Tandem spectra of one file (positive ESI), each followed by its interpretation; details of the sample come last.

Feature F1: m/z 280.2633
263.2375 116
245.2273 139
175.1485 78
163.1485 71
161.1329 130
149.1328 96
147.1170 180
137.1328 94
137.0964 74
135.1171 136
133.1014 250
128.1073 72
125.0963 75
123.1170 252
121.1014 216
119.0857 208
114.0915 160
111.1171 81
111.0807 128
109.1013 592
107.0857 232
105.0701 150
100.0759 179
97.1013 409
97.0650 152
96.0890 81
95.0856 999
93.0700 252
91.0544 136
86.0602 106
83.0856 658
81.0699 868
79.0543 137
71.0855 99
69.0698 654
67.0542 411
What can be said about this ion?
Fragments: 95.0856 C7H11+, 83.0856 C6H11+, 81.0699 C6H9+. Tentatively the lipid FA 18:2 amide (C18H33NO, [M+H]+). Observed at 1693 s.

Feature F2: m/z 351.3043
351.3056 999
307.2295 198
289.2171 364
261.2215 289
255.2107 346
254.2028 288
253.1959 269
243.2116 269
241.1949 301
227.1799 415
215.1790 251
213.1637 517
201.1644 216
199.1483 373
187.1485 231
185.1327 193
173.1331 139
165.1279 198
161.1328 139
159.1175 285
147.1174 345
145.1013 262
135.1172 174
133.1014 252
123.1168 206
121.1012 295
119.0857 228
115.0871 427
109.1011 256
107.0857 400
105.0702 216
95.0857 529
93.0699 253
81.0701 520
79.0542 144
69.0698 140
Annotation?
Fragments with one fitting formula: 159.1175 C12H15+, 147.1174 C11H15+, 145.1013 C11H13+, 121.1012 C9H13+, 115.0871 C5H11N2O+, 107.0857 C8H11+, 95.0857 C7H11+, 81.0701 C6H9+. Observed at 1684 s.

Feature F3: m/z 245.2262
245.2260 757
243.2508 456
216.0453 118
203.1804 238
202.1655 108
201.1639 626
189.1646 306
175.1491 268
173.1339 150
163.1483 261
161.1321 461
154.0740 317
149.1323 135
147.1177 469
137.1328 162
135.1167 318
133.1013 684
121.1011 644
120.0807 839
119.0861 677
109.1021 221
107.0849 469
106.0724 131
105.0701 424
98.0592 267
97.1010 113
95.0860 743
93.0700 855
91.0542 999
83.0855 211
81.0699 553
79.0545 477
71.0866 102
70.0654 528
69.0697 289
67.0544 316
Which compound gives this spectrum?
Precursor loses C3H6 to 203.1804, C4H8 to 189.1646. Fragments with one fitting formula: 133.1013 C10H13+, 121.1011 C9H13+, 119.0861 C9H11+, 95.0860 C7H11+, 93.0700 C7H9+, 91.0542 C7H7+, 81.0699 C6H9+, 79.0545 C6H7+. Observed at 1692 s.

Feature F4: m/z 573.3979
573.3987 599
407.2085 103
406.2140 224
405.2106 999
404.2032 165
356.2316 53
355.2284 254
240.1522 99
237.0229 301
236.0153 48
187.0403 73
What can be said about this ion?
Fragments: 405.2106 C18H38NaO4S2+, 355.2284 C18H36NaO3S+. Ion formula probably C30H62NaO4S2+. Observed at 1683 s.

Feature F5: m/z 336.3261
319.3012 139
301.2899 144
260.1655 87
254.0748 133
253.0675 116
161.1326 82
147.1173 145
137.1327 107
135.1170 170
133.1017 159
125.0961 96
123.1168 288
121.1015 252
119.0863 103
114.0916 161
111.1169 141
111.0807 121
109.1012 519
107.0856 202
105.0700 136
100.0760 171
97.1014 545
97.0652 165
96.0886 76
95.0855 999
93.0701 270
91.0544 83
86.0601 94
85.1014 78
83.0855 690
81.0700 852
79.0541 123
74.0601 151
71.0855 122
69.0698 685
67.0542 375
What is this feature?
Peaks explained: 95.0855 C7H11+, 83.0855 C6H11+, 81.0700 C6H9+. Tentatively the lipid FA 22:2 amide (C22H41NO, [M+H]+). Observed at 1701 s.

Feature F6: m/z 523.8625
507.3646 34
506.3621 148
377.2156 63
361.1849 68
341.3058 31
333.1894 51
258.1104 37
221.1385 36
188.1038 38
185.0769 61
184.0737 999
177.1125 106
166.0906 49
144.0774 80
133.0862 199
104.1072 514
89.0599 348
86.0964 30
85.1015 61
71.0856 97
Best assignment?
Fragments with one fitting formula: 133.0862 C6H13O3+, 104.1072 C5H14NO+, 89.0599 C4H9O2+, 85.1015 C6H13+, 71.0856 C5H11+. Observed at 1712 s.

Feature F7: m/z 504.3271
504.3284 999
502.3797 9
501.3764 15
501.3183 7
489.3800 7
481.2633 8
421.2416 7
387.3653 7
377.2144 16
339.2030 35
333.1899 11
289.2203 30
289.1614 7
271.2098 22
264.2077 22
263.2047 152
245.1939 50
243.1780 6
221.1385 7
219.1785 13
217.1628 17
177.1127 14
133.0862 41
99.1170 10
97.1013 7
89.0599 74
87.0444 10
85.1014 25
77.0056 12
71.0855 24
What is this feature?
Fragments with one fitting formula: 133.0862 C6H13O3+, 99.1170 C7H15+, 89.0599 C4H9O2+, 87.0444 C4H7O2+, 85.1014 C6H13+, 71.0855 C5H11+. Observed at 1718 s.

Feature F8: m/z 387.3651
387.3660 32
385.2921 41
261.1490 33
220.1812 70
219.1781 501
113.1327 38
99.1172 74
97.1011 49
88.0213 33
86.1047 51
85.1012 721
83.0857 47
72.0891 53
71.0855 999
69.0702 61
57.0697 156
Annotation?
C24H51OS+; most likely C24H50OS as [M+H]+. No structure assigned. Observed at 1702 s.
Structure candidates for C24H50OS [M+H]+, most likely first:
  0.30 1-dodecylsulfinyldodecane, CCCCCCCCCCCCS(=O)CCCCCCCCCCCC
  0.06 5-dodecan-5-ylsulfinyldodecane, CCCCCCCC(CCCC)S(=O)C(CCCC)CCCCCCC
  0.64 none of these

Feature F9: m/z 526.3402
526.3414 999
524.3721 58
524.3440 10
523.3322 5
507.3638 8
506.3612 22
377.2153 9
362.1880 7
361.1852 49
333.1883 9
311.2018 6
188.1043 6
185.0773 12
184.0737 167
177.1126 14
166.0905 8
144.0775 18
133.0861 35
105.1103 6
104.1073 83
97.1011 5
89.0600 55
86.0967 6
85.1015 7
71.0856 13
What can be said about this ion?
Fragments with one fitting formula: 133.0861 C6H13O3+, 104.1073 C5H14NO+, 89.0600 C4H9O2+, 71.0856 C5H11+. Observed at 1712 s.

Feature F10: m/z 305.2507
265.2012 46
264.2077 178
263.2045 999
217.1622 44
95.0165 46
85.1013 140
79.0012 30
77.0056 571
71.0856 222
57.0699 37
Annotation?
C17H37O2S+; most likely C17H36O2S as [M+H]+. No structure assigned. Observed at 1687 s.
Structure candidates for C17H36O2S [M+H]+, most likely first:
  0.16 CCCCCCCCCCCCS(=O)CCOC(C)C (in silico)
  0.84 none of these

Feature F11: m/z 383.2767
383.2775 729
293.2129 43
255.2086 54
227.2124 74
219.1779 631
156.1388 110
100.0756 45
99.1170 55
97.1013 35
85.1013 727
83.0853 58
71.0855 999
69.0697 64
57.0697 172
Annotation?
Fragments with one fitting formula: 156.1388 C9H18NO+, 99.1170 C7H15+, 85.1013 C6H13+, 83.0853 C6H11+, 71.0855 C5H11+, 69.0697 C5H9+, 57.0697 C4H9+. Observed at 1716 s.

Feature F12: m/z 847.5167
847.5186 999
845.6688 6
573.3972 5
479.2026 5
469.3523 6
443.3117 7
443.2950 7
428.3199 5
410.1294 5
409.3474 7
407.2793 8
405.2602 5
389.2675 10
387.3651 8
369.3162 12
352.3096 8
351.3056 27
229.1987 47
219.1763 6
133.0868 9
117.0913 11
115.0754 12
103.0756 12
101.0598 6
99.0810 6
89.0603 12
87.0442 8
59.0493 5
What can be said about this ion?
Fragments with one fitting formula: 133.0868 C6H13O3+, 117.0913 C6H13O2+, 103.0756 C5H11O2+, 101.0598 C5H9O2+, 99.0810 C6H11O+, 89.0603 C4H9O2+, 87.0442 C4H7O2+, 59.0493 C3H7O+. Observed at 1716 s.

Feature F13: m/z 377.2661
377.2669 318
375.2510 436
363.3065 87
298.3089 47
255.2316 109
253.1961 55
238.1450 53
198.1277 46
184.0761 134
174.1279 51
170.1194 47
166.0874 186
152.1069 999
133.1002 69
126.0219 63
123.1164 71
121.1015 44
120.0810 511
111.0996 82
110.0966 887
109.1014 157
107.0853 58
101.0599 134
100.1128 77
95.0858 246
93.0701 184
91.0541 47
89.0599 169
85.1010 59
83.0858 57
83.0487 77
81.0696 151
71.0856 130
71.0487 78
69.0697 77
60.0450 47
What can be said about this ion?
Fragments with one fitting formula: 166.0874 C9H12NO2+, 120.0810 C8H10N+, 110.0966 C7H12N+, 109.1014 C8H13+, 95.0858 C7H11+, 93.0701 C7H9+, 89.0599 C4H9O2+, 81.0696 C6H9+. Observed at 1675 s.

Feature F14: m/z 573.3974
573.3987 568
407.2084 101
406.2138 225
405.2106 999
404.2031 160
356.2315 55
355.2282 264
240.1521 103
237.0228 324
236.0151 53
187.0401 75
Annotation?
Fragments: 405.2106 C18H38NaO4S2+, 355.2282 C18H36NaO3S+. Ion formula probably C30H62NaO4S2+. Observed at 1721 s.

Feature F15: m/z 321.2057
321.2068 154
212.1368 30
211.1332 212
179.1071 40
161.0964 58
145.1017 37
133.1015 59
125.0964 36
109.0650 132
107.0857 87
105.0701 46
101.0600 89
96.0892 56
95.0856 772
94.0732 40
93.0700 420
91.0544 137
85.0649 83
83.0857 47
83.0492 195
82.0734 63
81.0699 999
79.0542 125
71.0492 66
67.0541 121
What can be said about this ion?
[M+H]+ of C19H28O4, probably 3,9-dicyclohex-3-enyl-2,4,8,10-tetraoxaspiro[5.5]undecane, C1=CCC(C2OCC3(CO2)COC(C2CC=CCC2)OC3)CC1. Observed at 1678 s.
Structure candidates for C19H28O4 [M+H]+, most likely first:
  0.74 3,9-dicyclohex-3-enyl-2,4,8,10-tetraoxaspiro[5.5]undecane, C1=CCC(C2OCC3(CO2)COC(C2CC=CCC2)OC3)CC1
  0.26 none of these

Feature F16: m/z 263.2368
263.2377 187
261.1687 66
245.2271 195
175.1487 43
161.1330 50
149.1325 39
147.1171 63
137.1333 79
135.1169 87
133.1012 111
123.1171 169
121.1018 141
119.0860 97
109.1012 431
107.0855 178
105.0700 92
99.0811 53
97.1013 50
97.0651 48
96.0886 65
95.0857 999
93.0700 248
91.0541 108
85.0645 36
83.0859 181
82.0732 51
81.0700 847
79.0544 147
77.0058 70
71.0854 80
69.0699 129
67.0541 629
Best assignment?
Main product ions: 95.0857 C7H11+, 81.0700 C6H9+, 67.0541 C5H7+. Ion formula C18H31O+; adduct and structure open. Class: Fatty Acyls. Observed at 1692 s.

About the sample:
Acquired on: maXis
Preparation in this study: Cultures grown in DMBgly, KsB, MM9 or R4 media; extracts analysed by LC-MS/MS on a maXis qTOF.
Study design: Paired omics dataset of Pseudomonas, Streptomyces and Nocardia strains grown in different media, with medium controls and blanks. Metabolites were profiled by LC-MS for molecular networking.
Medium: KsB
Run type: medium control
Study: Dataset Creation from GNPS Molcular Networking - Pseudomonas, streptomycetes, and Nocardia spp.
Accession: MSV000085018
